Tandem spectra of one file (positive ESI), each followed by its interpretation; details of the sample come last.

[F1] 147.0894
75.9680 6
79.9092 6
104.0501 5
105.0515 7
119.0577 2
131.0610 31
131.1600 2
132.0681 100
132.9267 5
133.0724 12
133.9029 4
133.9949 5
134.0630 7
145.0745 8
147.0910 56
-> Ion C9H11N2+, likely [M+H]+ of C9H10N2; structure open. A better scan would help confirm this. (p = 0.80). Retention 0.9 min.
Peak formulas, by exact mass: 104.0501 = C7H6N+ | 131.0610 = C8H7N2+ | 147.0910 = precursor
Structure candidates for C9H10N2 [M+H]+, most likely first: 2-Ethylbenzimidazole, CCc1nc2ccccc2[nH]1 (45%) | something else (55%)

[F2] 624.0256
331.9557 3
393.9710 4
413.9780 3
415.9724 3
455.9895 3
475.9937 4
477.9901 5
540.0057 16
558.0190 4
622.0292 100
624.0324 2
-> Likely inorganic or metal-containing ion. A better scan would help confirm this. (p = 0.56). Retention 1.4 min.

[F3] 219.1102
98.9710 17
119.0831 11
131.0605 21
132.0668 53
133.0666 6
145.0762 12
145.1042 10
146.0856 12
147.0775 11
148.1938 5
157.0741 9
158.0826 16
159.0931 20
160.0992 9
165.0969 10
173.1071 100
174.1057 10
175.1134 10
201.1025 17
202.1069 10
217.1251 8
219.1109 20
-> Tentative composition C12H15N2O2+. (p = 0.81). Retention 1.9 min.
Peak formulas, by exact mass: 119.0831 = C4H11N2O2+ | 131.0605 = C8H7N2+ | 145.0762 = C9H9N2+ | 159.0931 = C10H11N2+ | 173.1071 = C11H13N2+ | 201.1025 = C12H13N2O+ | 219.1109 = precursor
Structure candidates for C12H14N2O2 [M+H]+, most likely first: 5-(1H-benzimidazol-2-yl)pentanoic acid, O=C(O)CCCCc1nc2ccccc2[nH]1 (12%) | 2-(2-propan-2-ylbenzimidazol-1-yl)acetic acid, CC(C)c1nc2ccccc2n1CC(=O)O (3%) | something else (85%)

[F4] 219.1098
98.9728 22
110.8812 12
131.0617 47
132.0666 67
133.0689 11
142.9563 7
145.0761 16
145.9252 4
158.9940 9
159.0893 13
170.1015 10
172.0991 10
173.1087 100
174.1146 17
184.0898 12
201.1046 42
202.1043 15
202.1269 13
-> Tentatively 5-(1H-benzimidazol-2-yl)pentanoic acid, O=C(O)CCCCc1nc2ccccc2[nH]1 (C12H14N2O2, [M+H]+). Class: Benzimidazoles. (p = 0.52). Retention 1.8 min.
Peak formulas, by exact mass: 131.0617 = C8H7N2+ | 145.0761 = C9H9N2+ | 173.1087 = C11H13N2+ | 201.1046 = C12H13N2O+
Structure candidates for C12H14N2O2 [M+H]+, most likely first: 5-(1H-benzimidazol-2-yl)pentanoic acid, O=C(O)CCCCc1nc2ccccc2[nH]1 (52%) | 5-pyrazolo[1,5-a]pyridin-2-ylpentanoic acid, O=C(O)CCCCc1cc2ccccn2n1 (3%) | something else (45%)

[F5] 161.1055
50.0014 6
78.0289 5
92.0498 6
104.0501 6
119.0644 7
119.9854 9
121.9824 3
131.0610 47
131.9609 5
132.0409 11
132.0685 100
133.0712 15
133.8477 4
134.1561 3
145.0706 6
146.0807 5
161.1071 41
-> Ion C10H13N2+, likely [M+H]+ of C10H12N2; structure open. A better scan would help confirm this. (p = 0.93). Retention 1.8 min.
Peak formulas, by exact mass: 50.0014 = C3N+ | 92.0498 = C6H6N+ | 104.0501 = C7H6N+ | 131.0610 = C8H7N2+ | 161.1071 = precursor
Structure candidates for C10H12N2 [M+H]+, most likely first: 2-propyl-1H-benzimidazole, CCCc1nc2ccccc2[nH]1 (35%) | something else (65%)

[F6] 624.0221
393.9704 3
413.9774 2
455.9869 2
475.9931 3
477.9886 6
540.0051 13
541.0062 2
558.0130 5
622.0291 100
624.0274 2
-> Likely inorganic or metal-containing ion. A better scan would help confirm this. (p = 0.71). Retention 2.2 min.

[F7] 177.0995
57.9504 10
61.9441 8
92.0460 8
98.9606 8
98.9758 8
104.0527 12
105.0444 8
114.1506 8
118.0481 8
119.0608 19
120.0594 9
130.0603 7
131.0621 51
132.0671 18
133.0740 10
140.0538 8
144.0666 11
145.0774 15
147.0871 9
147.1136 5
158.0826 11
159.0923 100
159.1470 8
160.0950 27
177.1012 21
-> Ion C10H13N2O+, likely [M+H]+ of C10H12N2O; structure open. (p = 0.87). Retention 0.8 min.
Peak formulas, by exact mass: 105.0444 = C6H5N2+ | 119.0608 = C7H7N2+ | 131.0621 = C8H7N2+ | 145.0774 = C9H9N2+ | 159.0923 = C10H11N2+ | 177.1012 = precursor
Structure candidates for C10H12N2O [M+H]+, most likely first: 3-(1H-benzimidazol-2-yl)propan-1-ol, OCCCc1nc2ccccc2[nH]1 (45%) | something else (55%)

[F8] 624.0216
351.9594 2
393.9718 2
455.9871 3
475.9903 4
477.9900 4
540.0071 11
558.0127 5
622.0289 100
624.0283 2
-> Likely inorganic or metal-containing ion. A better scan would help confirm this. (p = 0.73). Retention 1.1 min.

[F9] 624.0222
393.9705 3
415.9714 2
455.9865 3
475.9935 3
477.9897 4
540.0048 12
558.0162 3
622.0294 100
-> Likely inorganic or metal-containing ion. A better scan would help confirm this. (p = 0.71). Retention 1.1 min.

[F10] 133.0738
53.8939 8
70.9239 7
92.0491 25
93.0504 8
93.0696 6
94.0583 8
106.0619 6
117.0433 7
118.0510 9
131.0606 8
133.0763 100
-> Tentative composition C8H9N2+. A better scan would help confirm this. (p = 0.88). Retention 0.7 min.
Peak formulas, by exact mass: 92.0491 = C6H6N+ | 93.0696 = C7H9+ | 117.0433 = C7H5N2+ | 133.0763 = precursor

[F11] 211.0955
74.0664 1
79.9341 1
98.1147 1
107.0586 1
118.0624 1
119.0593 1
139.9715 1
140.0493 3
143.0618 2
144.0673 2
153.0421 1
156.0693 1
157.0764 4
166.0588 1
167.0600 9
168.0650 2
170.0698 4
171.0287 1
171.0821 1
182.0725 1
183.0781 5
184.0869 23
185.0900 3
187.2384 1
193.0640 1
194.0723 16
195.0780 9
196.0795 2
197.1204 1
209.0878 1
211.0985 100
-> [M+H]+ of C12H10N4; a weak lead is 2,3-Phenazinediamine, Nc1cc2nc3ccccc3nc2cc1N or something close to it. Class: Diazanaphthalenes. A better scan would help confirm this. (p = 0.51). Retention 3.0 min.
Peak formulas, by exact mass: 140.0493 = C10H6N+ | 143.0618 = C9H7N2+ | 157.0764 = C10H9N2+ | 167.0600 = C11H7N2+ | 170.0698 = C10H8N3+ | 184.0869 = C11H10N3+ | 194.0723 = C12H8N3+ | 211.0985 = precursor
Structure candidates for C12H10N4 [M+H]+, most likely first: 2,3-Phenazinediamine, Nc1cc2nc3ccccc3nc2cc1N (39%) | phenazine-2,8-diamine, Nc1ccc2nc3ccc(N)cc3nc2c1 (4%) | phenazine-2,7-diamine, Nc1ccc2nc3cc(N)ccc3nc2c1 (4%) | phenazine-1,3-diamine, Nc1cc(N)c2nc3ccccc3nc2c1 (3%) | something else (50%)

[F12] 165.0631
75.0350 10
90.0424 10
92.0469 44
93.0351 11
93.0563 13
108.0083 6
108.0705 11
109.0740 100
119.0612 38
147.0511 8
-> The ion is C8H9N2O2+. A better scan would help confirm this. Some main peaks are unassigned, so the spectrum may be mixed. Retention 1.3 min.

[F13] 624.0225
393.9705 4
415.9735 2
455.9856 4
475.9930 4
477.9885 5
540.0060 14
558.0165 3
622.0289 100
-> Likely inorganic or metal-containing ion. A better scan would help confirm this. (p = 0.70). Retention 1.1 min.

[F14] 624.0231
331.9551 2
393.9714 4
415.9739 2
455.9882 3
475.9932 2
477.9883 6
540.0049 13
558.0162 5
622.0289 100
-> Likely inorganic or metal-containing ion. A better scan would help confirm this. (p = 0.75). Retention 2.1 min.

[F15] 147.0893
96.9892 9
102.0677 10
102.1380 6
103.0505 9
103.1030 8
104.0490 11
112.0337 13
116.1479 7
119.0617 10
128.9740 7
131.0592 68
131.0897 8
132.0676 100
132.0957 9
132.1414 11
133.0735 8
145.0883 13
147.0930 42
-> Tentative composition C9H11N2+. (p = 0.64). Retention 1.0 min.
Peak formulas, by exact mass: 104.0490 = C7H6N+ | 119.0617 = C7H7N2+ | 131.0592 = C8H7N2+
Structure candidates for C9H10N2 [M+H]+, most likely first: 2-Ethylbenzimidazole, CCc1nc2ccccc2[nH]1 (35%) | Dimethylbenzimidazole, Cc1cc2nc[nH]c2cc1C (9%) | something else (56%)

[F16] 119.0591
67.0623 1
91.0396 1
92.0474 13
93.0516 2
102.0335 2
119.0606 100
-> Tentative composition C7H7N2+. A better scan would help confirm this. Retention 0.5 min.

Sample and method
MS platform: impact
Study design: Marine sea surface water and sea spray aerosol samples were collected over a period of weeks in a mesocosm-type study (CAICE). Surface water was extracted on C18 or carbon (CARB) solid-phase filters and compared with aerosol samples by LC-MS.
Material: sea surface water
Extract: C18 solid-phase filter
Method: injection 20 uL
Project: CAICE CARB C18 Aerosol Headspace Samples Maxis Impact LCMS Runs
